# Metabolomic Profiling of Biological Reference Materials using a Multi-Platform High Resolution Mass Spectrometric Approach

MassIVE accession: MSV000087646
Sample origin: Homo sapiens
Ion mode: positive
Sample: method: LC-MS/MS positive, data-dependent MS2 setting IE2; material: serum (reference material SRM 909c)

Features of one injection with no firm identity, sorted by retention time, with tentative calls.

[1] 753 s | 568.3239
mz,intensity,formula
60.0810,14,
86.0964,47,C5H12N+
104.1069,544,C5H14NO+
124.9998,19,
145.1227,11,
184.0731,999,C5H15NO4P+
457.2532,14,
466.5724,12,
550.3124,71,C26H49NO9P+ (loss of H2O)
568.3239,369,precursor
What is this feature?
Tentatively the lipid PC 18:1;O2 (C26H50NO10P, [M+H]+).

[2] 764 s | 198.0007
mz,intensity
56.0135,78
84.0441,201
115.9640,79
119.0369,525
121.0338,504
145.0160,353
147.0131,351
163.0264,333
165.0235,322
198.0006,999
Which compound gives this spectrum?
Small ions: 56.0135 C2H2NO+. Formula: undetermined. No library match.

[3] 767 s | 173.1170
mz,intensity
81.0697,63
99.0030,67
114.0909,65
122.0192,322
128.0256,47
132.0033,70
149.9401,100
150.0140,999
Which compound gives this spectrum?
Best ion formula, uncertain: C9H17O3+. This ion alone may not settle the call. Some main peaks are unassigned, so the spectrum may be mixed.

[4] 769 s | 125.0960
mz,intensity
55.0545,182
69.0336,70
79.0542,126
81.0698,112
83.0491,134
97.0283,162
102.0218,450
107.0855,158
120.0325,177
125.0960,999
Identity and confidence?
Ion formula C8H13O+; adduct and structure open.

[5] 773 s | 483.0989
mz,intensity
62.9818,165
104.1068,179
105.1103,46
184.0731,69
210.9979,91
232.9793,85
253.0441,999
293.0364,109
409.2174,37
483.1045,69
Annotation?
Small ions: 104.1068 C5H14NO+. Possible markers: 104.1068 (choline). Tentative formulas, best first: C18H19N4O12+ 0.08. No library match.

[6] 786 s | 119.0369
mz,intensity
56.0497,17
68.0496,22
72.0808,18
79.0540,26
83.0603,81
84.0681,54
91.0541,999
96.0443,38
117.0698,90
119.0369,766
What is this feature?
Best ion formula, uncertain: C4H8ClN2+.

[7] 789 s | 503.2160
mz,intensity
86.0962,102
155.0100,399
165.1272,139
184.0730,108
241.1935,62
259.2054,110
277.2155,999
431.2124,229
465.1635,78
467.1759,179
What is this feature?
Small ions: 165.1272 C11H17O+, 86.0962 C5H12N+. Formula: undetermined. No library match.

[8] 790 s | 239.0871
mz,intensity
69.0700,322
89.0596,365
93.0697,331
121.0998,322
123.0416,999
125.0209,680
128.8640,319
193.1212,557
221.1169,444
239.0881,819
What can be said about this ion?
Small ions: 93.0697 C7H9+, 89.0596 C4H9O2+, 69.0700 C5H9+. Possible markers: 89.0596 (polyethylene glycol unit). Formula: undetermined. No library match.

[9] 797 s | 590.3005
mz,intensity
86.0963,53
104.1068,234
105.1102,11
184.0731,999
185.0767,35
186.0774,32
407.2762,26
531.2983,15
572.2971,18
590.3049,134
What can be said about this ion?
Small ions: 104.1068 C5H14NO+, 86.0963 C5H12N+. Possible markers: 104.1068 (choline). Formula: undetermined. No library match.

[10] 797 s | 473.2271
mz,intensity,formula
92.0796,48,
104.1068,24,
176.9920,220,C3H7NaO5P+
184.0735,77,
352.4160,23,
427.1859,36,
437.2055,999,
437.2652,44,
455.2158,718,C21H37NaO7P+ (loss of H2O)
473.2239,96,precursor
What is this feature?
Best ion formula, uncertain: C21H39NaO8P+. This ion alone may not settle the call.

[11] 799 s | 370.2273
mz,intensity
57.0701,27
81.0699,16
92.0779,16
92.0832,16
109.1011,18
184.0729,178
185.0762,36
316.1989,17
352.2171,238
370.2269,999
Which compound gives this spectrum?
Losses from the precursor: H2O to 352.2171. Small ions: 109.1011 C8H13+, 81.0699 C6H9+, 57.0701 C4H9+. Formula: undetermined. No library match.

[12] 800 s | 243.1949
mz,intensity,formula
57.0702,307,C4H9+
83.0853,317,C6H11+
85.0646,718,C5H9O+
95.0854,454,C7H11+
109.1011,442,C8H13+
159.0443,335,
189.1637,748,C14H21+ (loss of 3 H2O)
207.1742,487,C14H23O+ (loss of 2 H2O)
225.1276,999,
243.1919,886,
Identity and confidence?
Ion formula C14H27O3+; adduct and structure open.

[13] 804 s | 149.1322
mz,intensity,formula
65.0386,176,C5H5+ (loss of C6H12)
79.0543,142,C6H7+ (loss of C5H10)
81.0699,184,C6H9+ (loss of C5H8)
93.0333,83,
93.0698,353,C7H9+ (loss of C4H8)
107.0853,277,C8H11+ (loss of C3H6)
111.0439,57,
121.0283,999,
121.1010,172,C9H13+ (loss of C2H4)
149.1323,804,precursor
Identity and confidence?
Ion formula C11H17+; adduct and structure open.

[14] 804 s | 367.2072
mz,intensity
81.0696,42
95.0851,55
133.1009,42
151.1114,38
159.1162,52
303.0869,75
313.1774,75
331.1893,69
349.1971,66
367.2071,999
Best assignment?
Losses from the precursor: H2O to 349.1971. Small ions: 159.1162 C12H15+, 151.1114 C10H15O+, 133.1009 C10H13+, 95.0851 C7H11+, 81.0696 C6H9+. Formula: undetermined. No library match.

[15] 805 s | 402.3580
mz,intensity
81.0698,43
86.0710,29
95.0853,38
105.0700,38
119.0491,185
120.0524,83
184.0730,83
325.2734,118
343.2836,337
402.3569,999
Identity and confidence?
Losses from the precursor: C3H9N to 343.2836. Tentative formulas, best first: C23H48NO4+ 0.56. Assuming C23H48NO4+: peaks explained: 343.2836 C20H39O4+, 325.2734 C20H37O3+, 119.0491 C8H7O+, 105.0700 C8H9+, 95.0853 C7H11+, 81.0698 C6H9+. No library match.
